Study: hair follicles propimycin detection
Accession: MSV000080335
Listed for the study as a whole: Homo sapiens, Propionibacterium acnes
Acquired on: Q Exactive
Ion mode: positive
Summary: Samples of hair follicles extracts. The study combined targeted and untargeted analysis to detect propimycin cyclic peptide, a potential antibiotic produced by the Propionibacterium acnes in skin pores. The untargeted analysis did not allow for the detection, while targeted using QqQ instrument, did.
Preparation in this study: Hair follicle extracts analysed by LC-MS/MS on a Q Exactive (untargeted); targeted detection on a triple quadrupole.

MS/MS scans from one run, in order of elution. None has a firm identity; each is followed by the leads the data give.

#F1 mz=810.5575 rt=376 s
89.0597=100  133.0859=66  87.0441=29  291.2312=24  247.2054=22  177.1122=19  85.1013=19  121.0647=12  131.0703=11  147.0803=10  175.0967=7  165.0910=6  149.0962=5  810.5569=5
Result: Assigned ions: 291.2312 C19H31O2+, 247.2054 C17H27O+, 177.1122 C8H17O4+, 133.0859 C6H13O3+, 89.0597 C4H9O2+, 87.0441 C4H7O2+. Tentatively CCCCCCCCCc1ccc(OCCOCCOCCOCCOCCOCCOCCOCCOCCOCCOCCOCCOCCO)cc1 or a related isomer (C41H76O14, [M+NH4]+). Likely class: Phenol ethers. (p = 0.52).
Ranked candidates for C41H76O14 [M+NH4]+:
- CCCCCCCCCc1ccc(OCCOCCOCCOCCOCCOCCOCCOCCOCCOCCOCCOCCOCCO)cc1: 23%
- CCCCCCC(C)(C)c1ccc(OCCOCCOCCOCCOCCOCCOCCOCCOCCOCCOCCOCCOCCO)cc1: 5%
- CCC(C)CCC(CC)c1ccc(OCCOCCOCCOCCOCCOCCOCCOCCOCCOCCOCCOCCOCCO)cc1: 5%
- CCCCCC(C)(CC)c1ccc(OCCOCCOCCOCCOCCOCCOCCOCCOCCOCCOCCOCCOCCO)cc1: 3%
- other: 64%

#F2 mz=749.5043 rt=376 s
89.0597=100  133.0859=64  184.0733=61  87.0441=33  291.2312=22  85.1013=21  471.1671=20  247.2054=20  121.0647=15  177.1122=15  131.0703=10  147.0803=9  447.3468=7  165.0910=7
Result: Small ions: 89.0597 C4H9O2+, 87.0441 C4H7O2+, 85.1013 C6H13+. Commonly read as 89.0597 (polyethylene glycol unit), though other structures fit.

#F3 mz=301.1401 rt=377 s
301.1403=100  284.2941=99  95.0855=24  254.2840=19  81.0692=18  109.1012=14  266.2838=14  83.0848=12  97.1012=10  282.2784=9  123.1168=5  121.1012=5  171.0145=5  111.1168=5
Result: Ion formula probably C16H22NaO4+. A better scan would help confirm this.

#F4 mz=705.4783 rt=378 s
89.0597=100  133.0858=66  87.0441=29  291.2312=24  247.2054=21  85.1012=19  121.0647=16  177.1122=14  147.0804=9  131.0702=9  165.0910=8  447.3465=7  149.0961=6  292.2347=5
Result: Assigned ions: 291.2312 C19H31O2+, 247.2054 C17H27O+, 133.0858 C6H13O3+, 89.0597 C4H9O2+, 87.0441 C4H7O2+, 85.1012 C6H13+. Tentatively CCCCCCCCCc1ccc(OCCOCCOCCOCCOCCOCCOCCOCCOCCOCCOCCO)cc1 or a related isomer (C37H68O12, [M+H]+). Likely class: Phenol ethers. (p = 0.52).
Ranked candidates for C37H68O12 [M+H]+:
- CCCCCCCCCc1ccc(OCCOCCOCCOCCOCCOCCOCCOCCOCCOCCOCCO)cc1: 38%
- CCCCCCC(C)(C)c1ccc(OCCOCCOCCOCCOCCOCCOCCOCCOCCOCCOCCO)cc1: 4%
- CCC(C)CCC(CC)c1ccc(OCCOCCOCCOCCOCCOCCOCCOCCOCCOCCOCCO)cc1: 3%
- other: 55%

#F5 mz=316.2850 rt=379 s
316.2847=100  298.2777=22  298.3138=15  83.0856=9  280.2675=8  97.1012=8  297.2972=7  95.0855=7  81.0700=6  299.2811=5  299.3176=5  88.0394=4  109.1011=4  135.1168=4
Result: Fragment formulas: 97.1012 C7H13+, 95.0855 C7H11+, 83.0856 C6H11+, 81.0700 C6H9+. Ion formula probably C18H38NO3+.

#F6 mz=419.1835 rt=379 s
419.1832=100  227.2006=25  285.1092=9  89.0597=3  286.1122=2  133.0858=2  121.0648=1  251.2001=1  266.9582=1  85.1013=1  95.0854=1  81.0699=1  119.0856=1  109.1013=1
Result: Ion formula probably C24H28NaO5+. This ion alone may not settle the call.

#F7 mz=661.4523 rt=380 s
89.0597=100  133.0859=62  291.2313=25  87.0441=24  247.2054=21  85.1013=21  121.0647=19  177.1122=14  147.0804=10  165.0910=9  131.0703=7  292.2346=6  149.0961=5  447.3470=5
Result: Fragments: 291.2313 C19H31O2+, 133.0859 C6H13O3+, 89.0597 C4H9O2+. Tentatively CCCCCCCCCc1ccc(OCCOCCOCCOCCOCCOCCOCCOCCOCCOCCO)cc1 or a related isomer (C35H64O11, [M+H]+). Likely class: Phenol ethers. (p = 0.52).
Ranked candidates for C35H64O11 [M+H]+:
- CCCCCCCCCc1ccc(OCCOCCOCCOCCOCCOCCOCCOCCOCCOCCO)cc1: 28%
- CC(C)C(C)CC(C)(C)c1ccc(OCCOCCOCCOCCOCCOCCOCCOCCOCCOCCO)cc1: 7%
- CCCCCCC(C)(C)c1ccc(OCCOCCOCCOCCOCCOCCOCCOCCOCCOCCO)cc1: 3%
- CCC(C)CCC(CC)c1ccc(OCCOCCOCCOCCOCCOCCOCCOCCOCCOCCO)cc1: 3%
- CC(C)CCCCCCc1ccc(OCCOCCOCCOCCOCCOCCOCCOCCOCCOCCO)cc1: 3%
- other: 56%

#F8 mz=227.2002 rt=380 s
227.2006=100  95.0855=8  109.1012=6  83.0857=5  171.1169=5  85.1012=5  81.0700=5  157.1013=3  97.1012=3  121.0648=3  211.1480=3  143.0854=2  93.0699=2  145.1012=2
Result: Fragment formulas: 109.1012 C8H13+, 97.1012 C7H13+, 95.0855 C7H11+, 85.1012 C6H13+, 83.0857 C6H11+, 81.0700 C6H9+. Likely formula C14H26O2 ([M+H]+, ion C14H27O2+). (p = 0.82)
